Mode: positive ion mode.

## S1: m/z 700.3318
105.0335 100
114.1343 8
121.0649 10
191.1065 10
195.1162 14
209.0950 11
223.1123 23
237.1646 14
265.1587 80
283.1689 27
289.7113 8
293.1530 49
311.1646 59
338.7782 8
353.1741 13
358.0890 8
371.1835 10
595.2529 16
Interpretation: Fragments with one fitting formula: 121.0649 C8H9O+. No confident formula. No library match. Retention time: 10.8 min.

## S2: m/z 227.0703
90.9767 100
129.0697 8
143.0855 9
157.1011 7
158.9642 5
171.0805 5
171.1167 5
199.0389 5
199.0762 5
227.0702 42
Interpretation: The ion is C14H11O3+. Much of the strong signal is not assigned to this ion. Retention time: 15.1 min.

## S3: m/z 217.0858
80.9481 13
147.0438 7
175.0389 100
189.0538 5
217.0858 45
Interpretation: Tentative composition C13H13O3+. (p = 0.73). Retention time: 15.1 min.
Peak assignments: 147.0438: C9H7O2+; 175.0389: C10H7O3+; 189.0538: C11H9O3+; 217.0858: C13H13O3+ (precursor)

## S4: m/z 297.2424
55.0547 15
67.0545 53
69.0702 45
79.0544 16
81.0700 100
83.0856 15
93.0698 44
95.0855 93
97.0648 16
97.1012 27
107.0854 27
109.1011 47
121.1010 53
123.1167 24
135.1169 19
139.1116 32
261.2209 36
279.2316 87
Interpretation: Tentatively the lipid FA 18:1;O2 (C18H34O4, [M+H-H2O]+). (p = 0.55). Retention time: 11.4 min.
Peak assignments: 55.0547: C4H7+; 67.0545: C5H7+; 69.0702: C5H9+; 79.0544: C6H7+; 81.0700: C6H9+; 83.0856: C6H11+; 93.0698: C7H9+; 95.0855: C7H11+; 97.0648: C6H9O+; 97.1012: C7H13+; 107.0854: C8H11+; 109.1011: C8H13+; 121.1010: C9H13+; 123.1167: C9H15+; 135.1169: C10H15+; 139.1116: C9H15O+; 261.2209: C18H29O+; 279.2316: C18H31O2+

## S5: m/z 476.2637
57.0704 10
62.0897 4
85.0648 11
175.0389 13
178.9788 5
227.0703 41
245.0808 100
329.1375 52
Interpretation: Tentative composition C26H38NO7+. (p = 0.83). Retention time: 15.1 min.
Structure candidates for C26H34O7 [M+NH4]+, most likely first: CC(C)(C)CC(=O)OC1c2c(ccc3ccc(=O)oc23)OC(C)(C)C1OC(=O)CC(C)(C)C 0.38; something else 0.62
Peak assignments: 57.0704: C4H9+; 85.0648: C5H9O+; 175.0389: C10H7O3+; 227.0703: C14H11O3+; 245.0808: C14H13O4+; 329.1375: C19H21O5+

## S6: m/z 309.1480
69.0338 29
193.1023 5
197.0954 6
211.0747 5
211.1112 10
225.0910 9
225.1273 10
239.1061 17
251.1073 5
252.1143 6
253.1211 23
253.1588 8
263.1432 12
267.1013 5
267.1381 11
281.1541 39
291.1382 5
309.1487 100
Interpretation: Tentative composition C20H21O3+. (p = 0.69). Retention time: 10.6 min.
Peak assignments: 69.0338: C4H5O+; 197.0954: C14H13O+; 211.0747: C14H11O2+; 211.1112: C15H15O+; 225.0910: C15H13O2+; 225.1273: C16H17O+; 239.1061: C16H15O2+; 251.1073: C17H15O2+; 252.1143: C17H16O2+•; 253.1588: C18H21O+; 263.1432: C19H19O+; 267.1013: C17H15O3+; 267.1381: C18H19O2+; 281.1541: C19H21O2+; 291.1382: C20H19O2+; 309.1487: C20H21O3+ (precursor)

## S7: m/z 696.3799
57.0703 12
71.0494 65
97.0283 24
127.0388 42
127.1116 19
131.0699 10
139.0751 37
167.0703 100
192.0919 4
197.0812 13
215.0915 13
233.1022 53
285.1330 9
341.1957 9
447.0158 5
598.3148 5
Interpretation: Ranked ion formulas (unconfirmed): C32H58NO15+ (89% of fragment height). The first would be C32H54O15 as [M+NH4]+. If C32H58NO15+: fragment formulas: 341.1957 C18H29O6+, 285.1330 C14H21O6+, 233.1022 C10H17O6+, 215.0915 C10H15O5+, 197.0812 C10H13O4+, 167.0703 C9H11O3+, 139.0751 C8H11O2+, 131.0699 C6H11O3+, 127.1116 C8H15O+, 127.0388 C6H7O3+, 97.0283 C5H5O2+, 71.0494 C4H7O+, 57.0703 C4H9+. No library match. Retention time: 11.8 min.

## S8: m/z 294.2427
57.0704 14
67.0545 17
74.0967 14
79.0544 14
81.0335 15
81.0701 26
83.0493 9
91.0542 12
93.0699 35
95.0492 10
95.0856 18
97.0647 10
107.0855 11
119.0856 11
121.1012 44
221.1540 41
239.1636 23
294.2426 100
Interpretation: Tentatively the lipid FA 14:3;O amide of isobutylamine (C18H31NO2, [M+H]+). (p = 0.76). Retention time: 10.9 min.
Peak assignments: 57.0704: C4H9+; 67.0545: C5H7+; 74.0967: C4H12N+; 79.0544: C6H7+; 81.0335: C5H5O+; 81.0701: C6H9+; 83.0493: C5H7O+; 91.0542: C7H7+; 93.0699: C7H9+; 95.0492: C6H7O+; 95.0856: C7H11+; 97.0647: C6H9O+; 107.0855: C8H11+; 119.0856: C9H11+; 121.1012: C9H13+; 221.1540: C14H21O2+; 294.2426: C18H32NO2+ (precursor)

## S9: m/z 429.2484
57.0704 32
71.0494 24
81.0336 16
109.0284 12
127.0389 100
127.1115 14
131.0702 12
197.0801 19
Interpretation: Tentative composition C22H37O8+. (p = 0.86). Retention time: 11.8 min.
Peak assignments: 57.0704: C4H9+; 71.0494: C4H7O+; 81.0336: C5H5O+; 109.0284: C6H5O2+; 127.0389: C6H7O3+; 127.1115: C8H15O+; 131.0702: C6H11O3+; 197.0801: C10H13O4+

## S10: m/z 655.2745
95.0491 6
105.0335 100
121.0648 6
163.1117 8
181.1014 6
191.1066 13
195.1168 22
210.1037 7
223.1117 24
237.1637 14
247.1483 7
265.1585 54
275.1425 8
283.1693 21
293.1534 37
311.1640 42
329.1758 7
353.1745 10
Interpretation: Tentative composition C35H43O12+. Class: Prenol lipids. (p = 0.54). Retention time: 10.8 min.
Peak assignments: 95.0491: C6H7O+; 105.0335: C7H5O+; 121.0648: C8H9O+; 163.1117: C11H15O+; 181.1014: C14H13+; 191.1066: C12H15O2+; 195.1168: C15H15+; 223.1117: C16H15O+; 237.1637: C18H21+; 247.1483: C19H19+; 265.1585: C19H21O+; 275.1425: C20H19O+; 283.1693: C19H23O2+; 293.1534: C20H21O2+; 311.1640: C20H23O3+; 353.1745: C22H25O4+

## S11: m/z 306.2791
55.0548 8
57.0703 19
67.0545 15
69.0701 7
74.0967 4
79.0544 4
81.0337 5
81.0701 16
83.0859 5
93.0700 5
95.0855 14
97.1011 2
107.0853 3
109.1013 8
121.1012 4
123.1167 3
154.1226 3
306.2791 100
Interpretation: Tentatively the lipid FA 16:3 amide of isobutylamine (C20H35NO, [M+H]+). (p = 0.53). Retention time: 16.3 min.
Peak assignments: 55.0548: C4H7+; 57.0703: C4H9+; 67.0545: C5H7+; 69.0701: C5H9+; 74.0967: C4H12N+; 79.0544: C6H7+; 81.0337: C5H5O+; 81.0701: C6H9+; 83.0859: C6H11+; 93.0700: C7H9+; 95.0855: C7H11+; 97.1011: C7H13+; 107.0853: C8H11+; 109.1013: C8H13+; 121.1012: C9H13+; 123.1167: C9H15+; 154.1226: C9H16NO+; 306.2791: C20H36NO+ (precursor)

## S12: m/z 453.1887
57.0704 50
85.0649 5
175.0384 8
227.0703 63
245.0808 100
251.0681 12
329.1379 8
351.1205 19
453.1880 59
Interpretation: [M+Na]+ of C24H30O7; a weak lead is CCC(C)C(=O)OC1c2c(ccc3ccc(=O)oc23)OC(C)(C)C1OC(=O)CC(C)C or something close to it. (p = 0.53). Retention time: 15.1 min.
Structure candidates for C24H30O7 [M+Na]+, most likely first: CCC(C)C(=O)OC1c2c(ccc3ccc(=O)oc23)OC(C)(C)C1OC(=O)CC(C)C 0.21; CCC(C)C(=O)OC1c2c(ccc3ccc(=O)oc23)OC(C)(C)C1OC(=O)C(C)CC 0.09; CC(C)CC(=O)OC1c2c(ccc3ccc(=O)oc23)OC(C)(C)C1OC(=O)CC(C)C 0.06; CCC(C)C(=O)OC1C(OC(=O)CC(C)C)c2c(ccc3ccc(=O)oc23)OC1(C)C 0.04; something else 0.60
Peak assignments: 57.0704: C4H9+; 85.0649: C5H9O+; 175.0384: C10H7O3+; 227.0703: C14H11O3+; 245.0808: C14H13O4+; 251.0681: C14H12NaO3+; 329.1379: C19H21O5+; 351.1205: C19H20NaO5+; 453.1880: C24H30NaO7+ (precursor)

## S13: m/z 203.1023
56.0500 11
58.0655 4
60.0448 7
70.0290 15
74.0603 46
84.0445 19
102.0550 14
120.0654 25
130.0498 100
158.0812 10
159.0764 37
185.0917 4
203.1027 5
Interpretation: Tentative composition C8H15N2O4+. The call may need more than this one scan. (p = 0.71). Retention time: 12.6 min.
Peak assignments: 56.0500: C3H6N+; 58.0655: C3H8N+; 60.0448: C2H6NO+; 70.0290: C3H4NO+; 74.0603: C3H8NO+; 84.0445: C4H6NO+; 102.0550: C4H8NO2+; 120.0654: C4H10NO3+; 130.0498: C5H8NO3+; 158.0812: C7H12NO3+; 159.0764: C6H11N2O3+; 185.0917: C8H13N2O3+; 203.1027: C8H15N2O4+ (precursor)

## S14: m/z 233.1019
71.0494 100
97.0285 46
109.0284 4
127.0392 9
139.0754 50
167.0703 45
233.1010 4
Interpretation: Tentative composition C10H17O6+. The call may need more than this one scan. (p = 0.82). Retention time: 11.1 min.
Structure candidates for C10H18O7 [M+H-H2O]+, most likely first: CC(C)C(=O)OC1C(CO)OC(O)C(O)C1O 0.05; CCCC(=O)OC(C(O)C=O)C(O)C(O)CO 0.03; CC(C)C(=O)OCC(O)C(O)C(O)C(O)C=O 0.03; CC(C)C(=O)OC1C(O)C(O)OC(CO)C1O (in silico) 0.03; something else 0.86
Peak assignments: 71.0494: C4H7O+; 97.0285: C5H5O2+; 109.0284: C6H5O2+; 127.0392: C6H7O3+; 139.0754: C8H11O2+; 167.0703: C9H11O3+; 233.1010: C10H17O6+ (precursor)

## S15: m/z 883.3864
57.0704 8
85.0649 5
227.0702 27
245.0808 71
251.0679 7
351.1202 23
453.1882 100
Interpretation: Tentative composition C48H60NaO14+. A better scan would help confirm this. (p = 0.73). Retention time: 15.1 min.
Peak assignments: 57.0704: C4H9+; 85.0649: C5H9O+; 227.0702: C14H11O3+; 245.0808: C14H13O4+; 251.0679: C14H12NaO3+; 351.1202: C19H20NaO5+; 453.1882: C24H30NaO7+

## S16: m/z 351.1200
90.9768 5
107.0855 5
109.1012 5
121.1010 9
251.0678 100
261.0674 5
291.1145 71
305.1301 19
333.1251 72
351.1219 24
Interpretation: The ion is C19H20NaO5+. Another ion of the same compound would help confirm this. Much of the strong signal is not assigned to this ion. Retention time: 10.9 min.

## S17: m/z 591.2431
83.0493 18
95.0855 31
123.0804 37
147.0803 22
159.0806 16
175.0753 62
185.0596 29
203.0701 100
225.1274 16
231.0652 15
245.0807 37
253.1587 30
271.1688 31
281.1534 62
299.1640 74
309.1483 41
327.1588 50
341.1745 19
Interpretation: Ranked ion formulas (unconfirmed): C30H39O12+ (97% of fragment height). If C30H39O12+: fragment formulas: 341.1745 C21H25O4+, 327.1588 C20H23O4+, 309.1483 C20H21O3+, 299.1640 C19H23O3+, 281.1534 C19H21O2+, 271.1688 C18H23O2+, 253.1587 C18H21O+, 245.0807 C14H13O4+, 231.0652 C13H11O4+, 225.1274 C16H17O+, 203.0701 C12H11O3+, 185.0596 C12H9O2+, 175.0753 C11H11O2+, 159.0806 C11H11O+, 147.0803 C10H11O+, 123.0804 C8H11O+, 95.0855 C7H11+, 83.0493 C5H7O+. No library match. Retention time: 10.7 min.

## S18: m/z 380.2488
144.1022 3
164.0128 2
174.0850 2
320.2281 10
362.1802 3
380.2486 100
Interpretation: Neutral losses: C2H4O2 to 320.2281. Fragments with one fitting formula: 144.1022 C7H14NO2+. No confident formula. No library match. Retention time: 11.7 min.

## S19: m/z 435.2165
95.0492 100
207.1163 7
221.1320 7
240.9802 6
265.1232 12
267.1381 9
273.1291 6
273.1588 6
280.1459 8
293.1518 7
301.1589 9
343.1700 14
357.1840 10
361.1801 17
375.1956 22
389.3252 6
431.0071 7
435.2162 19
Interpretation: Neutral losses: C2H4O2 to 375.1956. Fragments with one fitting formula: 95.0492 C6H7O+. No confident formula. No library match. Retention time: 11.5 min.

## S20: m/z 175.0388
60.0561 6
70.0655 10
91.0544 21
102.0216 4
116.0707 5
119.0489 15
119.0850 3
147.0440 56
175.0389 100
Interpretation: Neutral losses: CO to 147.0440. Fragments with one fitting formula: 119.0489 C8H7O+, 70.0655 C4H8N+. Possible markers: 70.0655 (proline immonium). No confident formula. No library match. Retention time: 15.1 min.

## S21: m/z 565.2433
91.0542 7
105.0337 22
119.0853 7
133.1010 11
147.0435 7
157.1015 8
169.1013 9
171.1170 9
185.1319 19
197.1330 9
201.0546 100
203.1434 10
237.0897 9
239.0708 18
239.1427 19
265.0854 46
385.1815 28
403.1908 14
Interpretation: The ion is C32H37O9+. (p = 0.99). Retention time: 11.4 min.
Structure candidates, most likely first: Phenylpyropene A, CC(=O)OCC1(C)C(OC(C)=O)CCC2(C)C1CC(OC(C)=O)C1(C)Oc3cc(-c4ccccc4)oc(=O)c3C(O)C21 as [M+H-H2O]+ 0.30; 5-Olefin phenylpyropene A, CC(=O)OCC1(C)C(OC(C)=O)CCC2(C)C3=Cc4c(cc(-c5ccccc5)oc4=O)OC3(C)C(OC(C)=O)CC21 as [M+H]+ 0.21; something else 0.49
Peak assignments: 91.0542: C7H7+; 105.0337: C7H5O+; 119.0853: C9H11+; 133.1010: C10H13+; 147.0435: C9H7O2+; 157.1015: C12H13+; 169.1013: C13H13+; 171.1170: C13H15+; 185.1319: C14H17+; 197.1330: C15H17+; 201.0546: C12H9O3+; 203.1434: C14H19O+; 239.0708: C15H11O3+; 239.1427: C17H19O+; 265.0854: C17H13O3+; 403.1908: C26H27O4+

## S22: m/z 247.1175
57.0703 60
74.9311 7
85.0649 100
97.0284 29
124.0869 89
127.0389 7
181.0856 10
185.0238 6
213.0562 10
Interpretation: Neutral losses: C6H10O5 to 85.0649. Fragments with one fitting formula: 127.0389 C6H7O3+, 124.0869 C6H10N3+, 97.0284 C5H5O2+, 85.0649 C5H9O+, 57.0703 C4H9+. No confident formula. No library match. Retention time: 10.9 min.

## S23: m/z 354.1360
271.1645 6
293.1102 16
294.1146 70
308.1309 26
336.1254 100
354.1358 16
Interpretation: Neutral losses: H2O to 336.1254, CH2O2 to 308.1309, C2H4O2 to 294.1146. Ranked ion formulas (unconfirmed): C19H21N3O2P+ (63% of fragment height). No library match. Retention time: 11.0 min.

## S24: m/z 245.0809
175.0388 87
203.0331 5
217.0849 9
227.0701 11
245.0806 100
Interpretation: Likely formula C14H12O4 ([M+H]+, ion C14H13O4+). (p = 0.71). Retention time: 15.1 min.
Peak assignments: 175.0388: C10H7O3+; 203.0331: C11H7O4+; 217.0849: C13H13O3+; 227.0701: C14H11O3+; 245.0806: C14H13O4+ (precursor)

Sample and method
Instrument: Q Exactive
Preparation in this study: Natural product library plates analysed by LC-MS/MS, Q Exactive, positive ionisation mode.
Method: Q Exactive, positive mode
Material: natural product library plate
Study: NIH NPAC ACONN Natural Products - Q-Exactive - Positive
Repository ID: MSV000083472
